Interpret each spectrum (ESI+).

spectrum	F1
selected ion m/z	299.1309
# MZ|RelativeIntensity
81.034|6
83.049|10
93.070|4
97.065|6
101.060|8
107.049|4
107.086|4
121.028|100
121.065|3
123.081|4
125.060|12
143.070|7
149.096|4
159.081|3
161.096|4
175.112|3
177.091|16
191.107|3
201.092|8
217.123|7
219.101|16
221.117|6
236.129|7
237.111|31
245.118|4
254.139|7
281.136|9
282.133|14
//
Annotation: Formula candidates: C15H23O4S+, score 0.53. If right, neutral C15H22O4S, [M+H]+. Under C15H23O4S+: fragments: 237.111 C13H17O4+, 221.117 C13H17O3+, 219.101 C13H15O3+, 201.092 C13H13O2+, 177.091 C11H13O2+, 143.070 C7H11O3+, 125.060 C7H9O2+, 121.028 C7H5O2+, 101.060 C5H9O2+, 97.065 C6H9O+, 83.049 C5H7O+, 81.034 C5H5O+. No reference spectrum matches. RT 4.1 min.

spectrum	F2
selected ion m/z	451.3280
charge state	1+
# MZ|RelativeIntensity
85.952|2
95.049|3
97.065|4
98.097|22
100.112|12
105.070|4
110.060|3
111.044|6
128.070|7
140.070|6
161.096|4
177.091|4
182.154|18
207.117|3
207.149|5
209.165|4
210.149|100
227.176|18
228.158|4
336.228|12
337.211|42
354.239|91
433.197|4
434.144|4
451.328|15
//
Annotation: Ion C24H43N4O4+, likely [M+H]+ of C24H42N4O4; structure open. Likely class: Lactams. Estimated probability 0.84. RT 4.2 min.
Ranked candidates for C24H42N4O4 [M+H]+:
O=C1CCCCC(=O)NCCCCCCNC(=O)CCCCC(=O)NCCCCC=CN1 (in silico) (0.15)
other (0.85)
Assigned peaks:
98.097 = C6H12N+
100.112 = C6H14N+
111.044 = C6H7O2+
128.070 = C6H10NO2+
140.070 = C7H10NO2+
161.096 = C11H13O+
182.154 = C11H20NO+
207.149 = C12H19N2O+
209.165 = C12H21N2O+
210.149 = C12H20NO2+
227.176 = C12H23N2O2+
336.228 = C18H30N3O3+
337.211 = C18H29N2O4+
354.239 = C18H32N3O4+
451.328 = C24H43N4O4+ (precursor)

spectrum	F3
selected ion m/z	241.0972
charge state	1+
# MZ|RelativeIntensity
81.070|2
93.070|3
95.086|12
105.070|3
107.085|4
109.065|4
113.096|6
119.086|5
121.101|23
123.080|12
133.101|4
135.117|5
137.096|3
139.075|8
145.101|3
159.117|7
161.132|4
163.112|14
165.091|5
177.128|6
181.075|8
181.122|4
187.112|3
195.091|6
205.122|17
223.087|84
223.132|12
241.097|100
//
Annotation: The ion is C14H13N2O2+. RT 4.2 min.

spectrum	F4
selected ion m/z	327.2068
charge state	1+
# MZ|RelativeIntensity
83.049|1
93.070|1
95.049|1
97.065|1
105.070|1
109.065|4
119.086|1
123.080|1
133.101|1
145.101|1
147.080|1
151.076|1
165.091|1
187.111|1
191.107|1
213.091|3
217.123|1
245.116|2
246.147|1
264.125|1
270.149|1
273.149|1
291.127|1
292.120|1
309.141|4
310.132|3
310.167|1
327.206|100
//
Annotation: Small ions: 151.076 C9H11O2+, 145.101 C11H13+, 133.101 C10H13+, 123.080 C8H11O+, 119.086 C9H11+, 109.065 C7H9O+, 105.070 C8H9+, 97.065 C6H9O+, 95.049 C6H7O+, 93.070 C7H9+, 83.049 C5H7O+. Formula: undetermined. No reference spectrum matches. RT 4.2 min.

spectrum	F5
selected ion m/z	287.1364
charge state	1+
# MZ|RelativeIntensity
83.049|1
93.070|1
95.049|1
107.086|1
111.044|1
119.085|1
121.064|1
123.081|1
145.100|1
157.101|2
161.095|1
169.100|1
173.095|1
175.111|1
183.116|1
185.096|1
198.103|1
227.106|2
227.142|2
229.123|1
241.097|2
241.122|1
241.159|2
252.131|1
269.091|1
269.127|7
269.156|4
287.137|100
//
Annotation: Tentative composition C14H20N2NaO3+. Estimated probability 0.67. RT 4.3 min.
Ranked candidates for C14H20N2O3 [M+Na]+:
Vorinostat, O=C(CCCCCCC(=O)Nc1ccccc1)NO (0.32)
other (0.68)
Assigned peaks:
83.049 = C5H7O+
93.070 = C7H9+
95.049 = C6H7O+
107.086 = C8H11+
111.044 = C6H7O2+
119.085 = C9H11+
121.064 = C8H9O+
123.081 = C8H11O+
157.101 = C12H13+
161.095 = C11H13O+
175.111 = C12H15O+
185.096 = C13H13O+
198.103 = C14H14O+•
269.127 = C14H18N2NaO2+
287.137 = C14H20N2NaO3+ (precursor)

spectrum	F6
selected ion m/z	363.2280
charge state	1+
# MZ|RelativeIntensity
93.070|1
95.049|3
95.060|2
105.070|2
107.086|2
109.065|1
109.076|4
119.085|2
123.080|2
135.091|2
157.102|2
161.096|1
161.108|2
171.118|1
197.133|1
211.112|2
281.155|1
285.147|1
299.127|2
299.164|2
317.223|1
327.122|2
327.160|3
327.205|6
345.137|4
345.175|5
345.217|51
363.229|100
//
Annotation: Ion C20H31N2O4+, likely [M+H]+ of C20H30N2O4; structure open. A better scan would help confirm this. Estimated probability 0.77. RT 4.5 min.
Assigned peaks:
95.049 = C6H7O+
107.086 = C8H11+
109.076 = C6H9N2+
299.164 = C19H23O3+
327.205 = C20H27N2O2+
345.217 = C20H29N2O3+
363.229 = C20H31N2O4+ (precursor)

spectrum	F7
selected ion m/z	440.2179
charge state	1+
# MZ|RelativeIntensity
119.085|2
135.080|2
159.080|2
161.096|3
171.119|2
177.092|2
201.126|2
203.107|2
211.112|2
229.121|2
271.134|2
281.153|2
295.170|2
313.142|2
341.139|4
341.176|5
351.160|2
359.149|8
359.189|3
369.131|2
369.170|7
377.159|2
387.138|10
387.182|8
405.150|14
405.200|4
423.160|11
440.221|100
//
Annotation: Small ions: 135.080 C9H11O+, 119.085 C9H11+. Formula: undetermined. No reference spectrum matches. RT 4.6 min.

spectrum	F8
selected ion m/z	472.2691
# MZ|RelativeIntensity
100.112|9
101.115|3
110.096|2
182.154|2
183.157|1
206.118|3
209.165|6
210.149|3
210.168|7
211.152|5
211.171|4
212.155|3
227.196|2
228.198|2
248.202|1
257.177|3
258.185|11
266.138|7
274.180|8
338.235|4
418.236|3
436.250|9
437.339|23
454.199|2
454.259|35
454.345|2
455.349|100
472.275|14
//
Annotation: Neutral losses: H2O to 454.259. Small ions: 100.112 C6H14N+. Formula: undetermined. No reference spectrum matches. RT 4.7 min.

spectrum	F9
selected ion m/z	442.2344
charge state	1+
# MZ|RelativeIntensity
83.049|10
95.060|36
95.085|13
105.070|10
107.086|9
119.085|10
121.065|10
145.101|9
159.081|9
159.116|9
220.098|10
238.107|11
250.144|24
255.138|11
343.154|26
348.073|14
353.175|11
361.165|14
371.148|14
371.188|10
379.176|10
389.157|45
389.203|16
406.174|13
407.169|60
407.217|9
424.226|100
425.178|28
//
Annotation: Small ions: 159.116 C12H15+, 145.101 C11H13+, 121.065 C8H9O+, 119.085 C9H11+, 107.086 C8H11+, 105.070 C8H9+, 95.085 C7H11+, 95.060 C5H7N2+, 83.049 C5H7O+. Formula: undetermined. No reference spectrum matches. RT 4.8 min.

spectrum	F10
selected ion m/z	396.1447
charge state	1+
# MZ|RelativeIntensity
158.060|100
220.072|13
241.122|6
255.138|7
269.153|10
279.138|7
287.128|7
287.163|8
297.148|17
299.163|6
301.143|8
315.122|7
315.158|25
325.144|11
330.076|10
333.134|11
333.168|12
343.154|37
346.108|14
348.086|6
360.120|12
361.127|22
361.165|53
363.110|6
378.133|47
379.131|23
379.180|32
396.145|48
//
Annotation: Ion C22H22NO6+, likely [M+H]+ of C22H21NO6; structure open. RT 4.8 min.

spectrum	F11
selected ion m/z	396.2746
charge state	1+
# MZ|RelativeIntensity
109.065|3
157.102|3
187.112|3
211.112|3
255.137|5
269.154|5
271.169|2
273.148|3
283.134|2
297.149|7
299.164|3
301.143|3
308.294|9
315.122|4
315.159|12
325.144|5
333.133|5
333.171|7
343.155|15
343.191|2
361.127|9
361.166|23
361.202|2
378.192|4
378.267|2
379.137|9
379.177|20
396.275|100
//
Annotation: Small ions: 157.102 C12H13+, 109.065 C7H9O+. Formula: undetermined. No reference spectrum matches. RT 5.2 min.

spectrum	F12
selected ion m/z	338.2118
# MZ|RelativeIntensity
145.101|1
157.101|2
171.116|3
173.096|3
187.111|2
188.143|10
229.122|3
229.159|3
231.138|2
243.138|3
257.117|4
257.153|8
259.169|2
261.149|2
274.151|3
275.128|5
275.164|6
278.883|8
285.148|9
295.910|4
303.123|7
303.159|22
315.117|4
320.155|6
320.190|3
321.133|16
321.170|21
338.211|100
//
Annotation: Small ions: 171.116 C13H15+, 157.101 C12H13+, 145.101 C11H13+. Formula: undetermined. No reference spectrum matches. RT 6.0 min.

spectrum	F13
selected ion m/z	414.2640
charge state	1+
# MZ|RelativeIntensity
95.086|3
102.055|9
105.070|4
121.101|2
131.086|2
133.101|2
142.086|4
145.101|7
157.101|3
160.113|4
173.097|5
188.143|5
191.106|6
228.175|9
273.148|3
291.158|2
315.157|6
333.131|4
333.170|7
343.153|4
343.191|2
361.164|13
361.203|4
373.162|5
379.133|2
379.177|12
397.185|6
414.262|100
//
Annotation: Tentative composition C25H36NO4+. Estimated probability 0.53. RT 6.2 min.
Assigned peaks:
95.086 = C7H11+
102.055 = C4H8NO2+
105.070 = C8H9+
121.101 = C9H13+
131.086 = C10H11+
133.101 = C10H13+
142.086 = C7H12NO2+
145.101 = C11H13+
157.101 = C12H13+
160.113 = C11H14N+
173.097 = C12H13O+
188.143 = C13H18N+
191.106 = C12H15O2+
228.175 = C16H22N+
273.148 = C17H21O3+
343.191 = C21H27O4+
414.262 = C25H36NO4+ (precursor)

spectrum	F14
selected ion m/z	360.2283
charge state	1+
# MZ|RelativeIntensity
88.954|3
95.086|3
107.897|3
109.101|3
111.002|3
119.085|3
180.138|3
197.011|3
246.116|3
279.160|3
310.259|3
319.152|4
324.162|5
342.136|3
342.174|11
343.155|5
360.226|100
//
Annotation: Small ions: 119.085 C9H11+, 109.101 C8H13+, 95.086 C7H11+. Formula: undetermined. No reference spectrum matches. RT 6.5 min.

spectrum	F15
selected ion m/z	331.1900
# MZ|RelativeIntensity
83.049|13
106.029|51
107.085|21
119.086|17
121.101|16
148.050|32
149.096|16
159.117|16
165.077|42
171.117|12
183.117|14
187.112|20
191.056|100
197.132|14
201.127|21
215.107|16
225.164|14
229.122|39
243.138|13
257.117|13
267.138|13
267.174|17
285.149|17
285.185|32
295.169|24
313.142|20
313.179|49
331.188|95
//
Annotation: Neutral losses: H2O to 313.179, 2 H2O to 295.169, CH2O2 to 285.185, C2H6O to 285.149. Small ions: 171.117 C13H15+, 159.117 C12H15+, 149.096 C10H13O+, 121.101 C9H13+, 119.086 C9H11+, 107.085 C8H11+, 83.049 C5H7O+. Formula: undetermined. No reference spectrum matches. RT 6.5 min.

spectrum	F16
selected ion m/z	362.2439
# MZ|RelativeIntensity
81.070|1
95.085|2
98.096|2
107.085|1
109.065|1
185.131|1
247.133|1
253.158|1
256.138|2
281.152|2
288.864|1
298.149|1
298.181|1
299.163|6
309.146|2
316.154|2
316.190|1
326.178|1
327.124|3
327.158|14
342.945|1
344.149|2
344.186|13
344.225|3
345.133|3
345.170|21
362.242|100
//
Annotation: Small ions: 109.065 C7H9O+, 107.085 C8H11+, 98.096 C6H12N+, 95.085 C7H11+, 81.070 C6H9+. Formula: undetermined. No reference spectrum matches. RT 6.6 min.

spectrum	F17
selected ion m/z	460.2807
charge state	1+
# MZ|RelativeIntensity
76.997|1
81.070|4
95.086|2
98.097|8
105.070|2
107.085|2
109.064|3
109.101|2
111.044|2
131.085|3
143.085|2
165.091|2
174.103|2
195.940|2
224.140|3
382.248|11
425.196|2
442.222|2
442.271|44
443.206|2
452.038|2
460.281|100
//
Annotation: Ion C25H38N3O5+, likely [M+H]+ of C25H37N3O5; structure open. Estimated probability 0.89. RT 6.8 min.
Assigned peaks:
81.070 = C6H9+
95.086 = C7H11+
98.097 = C6H12N+
105.070 = C8H9+
107.085 = C8H11+
109.064 = C7H9O+
109.101 = C8H13+
131.085 = C10H11+
143.085 = C11H11+
174.103 = C10H12N3+
224.140 = C11H18N3O2+
382.248 = C23H32N3O2+
442.271 = C25H36N3O4+
460.281 = C25H38N3O5+ (precursor)

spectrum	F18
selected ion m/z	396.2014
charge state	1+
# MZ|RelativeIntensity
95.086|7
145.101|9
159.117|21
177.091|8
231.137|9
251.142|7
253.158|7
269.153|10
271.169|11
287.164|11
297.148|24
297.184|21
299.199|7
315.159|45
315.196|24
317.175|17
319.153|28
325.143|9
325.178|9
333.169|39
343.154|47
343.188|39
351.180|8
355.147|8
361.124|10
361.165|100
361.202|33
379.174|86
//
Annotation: Ion C20H30NO7+, likely [M+NH4]+ of C20H26O7; structure open. Estimated probability 0.90. RT 6.9 min.
Assigned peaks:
95.086 = C7H11+
145.101 = C11H13+
159.117 = C12H15+
177.091 = C11H13O2+
231.137 = C15H19O2+
251.142 = C18H19O+
253.158 = C18H21O+
269.153 = C18H21O2+
271.169 = C18H23O2+
287.164 = C18H23O3+
297.148 = C19H21O3+
315.159 = C19H23O4+
317.175 = C19H25O4+
319.153 = C18H23O5+
325.143 = C20H21O4+
333.169 = C19H25O5+
343.154 = C20H23O5+
351.180 = C19H27O6+
361.165 = C20H25O6+
379.174 = C20H27O7+

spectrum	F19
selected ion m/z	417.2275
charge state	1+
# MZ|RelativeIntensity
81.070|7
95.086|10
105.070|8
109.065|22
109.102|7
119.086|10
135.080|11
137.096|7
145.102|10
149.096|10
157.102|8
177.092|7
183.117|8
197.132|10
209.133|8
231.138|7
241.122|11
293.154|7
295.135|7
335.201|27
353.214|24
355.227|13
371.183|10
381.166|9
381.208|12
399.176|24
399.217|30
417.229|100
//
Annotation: Ion C24H33O6+, likely [M+H]+ of C24H32O6; structure open. Estimated probability 0.84. RT 7.1 min.
Ranked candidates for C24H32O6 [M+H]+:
Hellebrigenin, CC12CCC3C(CCC4(O)CC(O)CCC34C=O)C1(O)CCC2c1ccc(=O)oc1 (0.39)
Asperterpene F, C=C1CC2C3(C)CCC(=O)C(C)(C)C3C(=O)C(O)C2(C)C2C(=O)OC(C)C(=O)C12C (0.17)
Atranone C, CC1=CCC2=C(C(C)C)CC(=O)OC2(C)CCC(C)=C2OC(=O)C3C2C1OC3(C)O (0.05)
other (0.39)
Assigned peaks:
81.070 = C6H9+
95.086 = C7H11+
105.070 = C8H9+
109.065 = C7H9O+
109.102 = C8H13+
119.086 = C9H11+
135.080 = C9H11O+
137.096 = C9H13O+
145.102 = C11H13+
149.096 = C10H13O+
157.102 = C12H13+
183.117 = C14H15+
197.132 = C15H17+
231.138 = C15H19O2+
241.122 = C16H17O2+
335.201 = C23H27O2+
355.227 = C23H31O3+
399.217 = C24H31O5+
417.229 = C24H33O6+ (precursor)

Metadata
Source given for the study: environmental samples
Instrument: Q Exactive
Material: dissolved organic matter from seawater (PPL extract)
Extract: solid phase extraction (PPL), methanol
Method: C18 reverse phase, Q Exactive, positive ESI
Project: Lab ETNP 2017 and 2018
